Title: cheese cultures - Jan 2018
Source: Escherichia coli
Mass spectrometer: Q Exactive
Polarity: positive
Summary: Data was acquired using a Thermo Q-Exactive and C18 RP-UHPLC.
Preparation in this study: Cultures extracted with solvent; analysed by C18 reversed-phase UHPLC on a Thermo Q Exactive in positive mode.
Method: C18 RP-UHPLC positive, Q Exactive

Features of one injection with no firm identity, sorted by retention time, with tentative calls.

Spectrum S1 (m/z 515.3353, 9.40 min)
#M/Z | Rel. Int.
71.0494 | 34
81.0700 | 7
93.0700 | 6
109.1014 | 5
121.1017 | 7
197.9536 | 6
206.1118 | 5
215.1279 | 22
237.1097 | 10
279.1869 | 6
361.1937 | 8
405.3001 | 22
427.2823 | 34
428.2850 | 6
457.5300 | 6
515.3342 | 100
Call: Fragment formulas: 427.2823 C25H40NaO4+, 405.3001 C25H41O4+, 237.1097 C11H18NaO4+, 215.1279 C11H19O4+, 81.0700 C6H9+, 71.0494 C4H7O+. Ion formula probably C29H48NaO6+.

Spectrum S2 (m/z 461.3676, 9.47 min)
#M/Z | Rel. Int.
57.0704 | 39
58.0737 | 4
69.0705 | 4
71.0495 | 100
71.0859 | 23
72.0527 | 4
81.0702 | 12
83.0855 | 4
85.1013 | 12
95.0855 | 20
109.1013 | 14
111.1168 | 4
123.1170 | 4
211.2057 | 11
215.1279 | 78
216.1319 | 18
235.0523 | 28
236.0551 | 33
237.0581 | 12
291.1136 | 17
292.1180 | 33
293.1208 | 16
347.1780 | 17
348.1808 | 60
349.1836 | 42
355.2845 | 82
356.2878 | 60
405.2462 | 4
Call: Small ions: 109.1013 C8H13+, 95.0855 C7H11+, 85.1013 C6H13+, 81.0702 C6H9+, 71.0859 C5H11+, 71.0495 C4H7O+, 57.0704 C4H9+.

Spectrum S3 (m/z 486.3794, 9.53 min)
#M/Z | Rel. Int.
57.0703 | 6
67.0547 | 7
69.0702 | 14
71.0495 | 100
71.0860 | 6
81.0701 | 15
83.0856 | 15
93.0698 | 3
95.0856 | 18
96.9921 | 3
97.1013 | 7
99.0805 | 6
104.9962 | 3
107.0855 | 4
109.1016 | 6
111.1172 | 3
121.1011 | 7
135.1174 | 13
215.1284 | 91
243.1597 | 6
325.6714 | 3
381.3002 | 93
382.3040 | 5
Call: Ion formula probably C27H52NO6+.

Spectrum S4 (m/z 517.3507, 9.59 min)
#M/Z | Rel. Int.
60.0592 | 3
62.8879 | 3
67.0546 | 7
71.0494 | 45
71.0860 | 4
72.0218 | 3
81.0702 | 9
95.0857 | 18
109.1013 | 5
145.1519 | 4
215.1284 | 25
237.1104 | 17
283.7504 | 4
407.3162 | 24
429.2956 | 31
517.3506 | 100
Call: Fragment formulas: 407.3162 C25H43O4+, 237.1104 C11H18NaO4+, 215.1284 C11H19O4+, 95.0857 C7H11+, 81.0702 C6H9+, 71.0494 C4H7O+. Ion formula probably C29H50NaO6+.

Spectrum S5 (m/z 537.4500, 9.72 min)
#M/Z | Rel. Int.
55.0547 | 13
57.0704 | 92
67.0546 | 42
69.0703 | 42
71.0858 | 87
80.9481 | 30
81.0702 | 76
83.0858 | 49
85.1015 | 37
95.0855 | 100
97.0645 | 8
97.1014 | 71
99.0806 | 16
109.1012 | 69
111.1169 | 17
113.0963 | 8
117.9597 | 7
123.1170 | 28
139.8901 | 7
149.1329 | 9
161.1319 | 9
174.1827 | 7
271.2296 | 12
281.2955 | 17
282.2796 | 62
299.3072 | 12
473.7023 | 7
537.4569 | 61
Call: Small ions: 109.1012 C8H13+, 97.1014 C7H13+, 95.0855 C7H11+, 83.0858 C6H11+, 81.0702 C6H9+, 71.0858 C5H11+, 69.0703 C5H9+, 57.0704 C4H9+.

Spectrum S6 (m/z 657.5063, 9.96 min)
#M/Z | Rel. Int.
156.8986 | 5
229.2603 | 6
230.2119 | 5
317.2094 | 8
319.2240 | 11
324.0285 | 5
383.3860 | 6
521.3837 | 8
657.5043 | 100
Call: Ion formula probably C39H70NaO6+. Another ion of the same compound would help confirm this.

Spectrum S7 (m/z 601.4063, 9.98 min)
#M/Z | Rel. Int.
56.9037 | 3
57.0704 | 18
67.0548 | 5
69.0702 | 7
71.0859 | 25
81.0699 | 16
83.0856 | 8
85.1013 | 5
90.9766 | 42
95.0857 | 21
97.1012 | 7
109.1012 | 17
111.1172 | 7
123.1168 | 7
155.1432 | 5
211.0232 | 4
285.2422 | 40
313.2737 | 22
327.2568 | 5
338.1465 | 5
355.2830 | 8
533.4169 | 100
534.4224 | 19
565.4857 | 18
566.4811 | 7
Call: Small ions: 111.1172 C8H15+, 109.1012 C8H13+, 95.0857 C7H11+, 83.0856 C6H11+, 81.0699 C6H9+, 71.0859 C5H11+, 69.0702 C5H9+, 57.0704 C4H9+.

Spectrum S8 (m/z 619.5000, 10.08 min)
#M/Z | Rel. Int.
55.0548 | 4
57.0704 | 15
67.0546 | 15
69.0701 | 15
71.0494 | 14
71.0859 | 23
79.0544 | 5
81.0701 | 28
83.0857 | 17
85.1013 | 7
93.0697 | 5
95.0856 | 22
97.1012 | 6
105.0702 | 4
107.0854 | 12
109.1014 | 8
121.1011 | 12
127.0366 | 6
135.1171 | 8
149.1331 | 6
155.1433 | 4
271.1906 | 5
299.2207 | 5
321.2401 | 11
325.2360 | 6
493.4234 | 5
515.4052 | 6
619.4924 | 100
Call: Small ions: 95.0856 C7H11+, 83.0857 C6H11+, 81.0701 C6H9+, 71.0859 C5H11+, 71.0494 C4H7O+, 69.0701 C5H9+, 67.0546 C5H7+, 57.0704 C4H9+.

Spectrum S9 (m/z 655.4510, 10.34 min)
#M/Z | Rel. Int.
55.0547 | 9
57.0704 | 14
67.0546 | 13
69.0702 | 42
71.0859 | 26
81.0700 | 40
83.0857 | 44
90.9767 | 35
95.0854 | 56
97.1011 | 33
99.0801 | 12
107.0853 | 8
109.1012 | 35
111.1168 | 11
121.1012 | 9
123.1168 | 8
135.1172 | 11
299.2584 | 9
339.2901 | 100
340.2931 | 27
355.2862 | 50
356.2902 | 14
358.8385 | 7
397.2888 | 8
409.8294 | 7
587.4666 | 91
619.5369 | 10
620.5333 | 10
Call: Small ions: 109.1012 C8H13+, 97.1011 C7H13+, 95.0854 C7H11+, 83.0857 C6H11+, 81.0700 C6H9+, 71.0859 C5H11+, 69.0702 C5H9+, 57.0704 C4H9+.

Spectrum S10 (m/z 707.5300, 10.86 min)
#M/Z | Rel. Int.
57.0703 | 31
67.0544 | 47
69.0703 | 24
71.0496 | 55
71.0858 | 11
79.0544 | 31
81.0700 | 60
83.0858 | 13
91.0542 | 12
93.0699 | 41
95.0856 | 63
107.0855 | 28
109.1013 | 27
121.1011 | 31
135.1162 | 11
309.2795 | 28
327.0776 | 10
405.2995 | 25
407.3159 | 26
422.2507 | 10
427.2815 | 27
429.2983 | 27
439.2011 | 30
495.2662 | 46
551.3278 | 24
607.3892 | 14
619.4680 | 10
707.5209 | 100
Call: Small ions: 121.1011 C9H13+, 95.0856 C7H11+, 93.0699 C7H9+, 81.0700 C6H9+, 79.0544 C6H7+, 71.0496 C4H7O+, 67.0544 C5H7+, 57.0703 C4H9+.

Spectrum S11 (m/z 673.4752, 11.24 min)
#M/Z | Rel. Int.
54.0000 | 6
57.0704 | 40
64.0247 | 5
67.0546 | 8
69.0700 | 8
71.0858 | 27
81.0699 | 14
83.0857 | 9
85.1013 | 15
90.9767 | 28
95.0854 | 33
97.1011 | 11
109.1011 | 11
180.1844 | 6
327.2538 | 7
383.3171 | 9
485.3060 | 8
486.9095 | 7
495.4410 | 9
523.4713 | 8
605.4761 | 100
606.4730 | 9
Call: Small ions: 109.1011 C8H13+, 97.1011 C7H13+, 95.0854 C7H11+, 85.1013 C6H13+, 83.0857 C6H11+, 81.0699 C6H9+, 71.0858 C5H11+, 57.0704 C4H9+. Candidate ion formulas, none certain: C34H65N4O9+, score 0.16.

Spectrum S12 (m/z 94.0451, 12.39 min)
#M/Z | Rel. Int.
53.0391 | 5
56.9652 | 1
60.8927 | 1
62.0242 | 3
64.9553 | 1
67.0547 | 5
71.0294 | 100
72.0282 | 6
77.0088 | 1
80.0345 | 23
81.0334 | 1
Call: Unassigned.
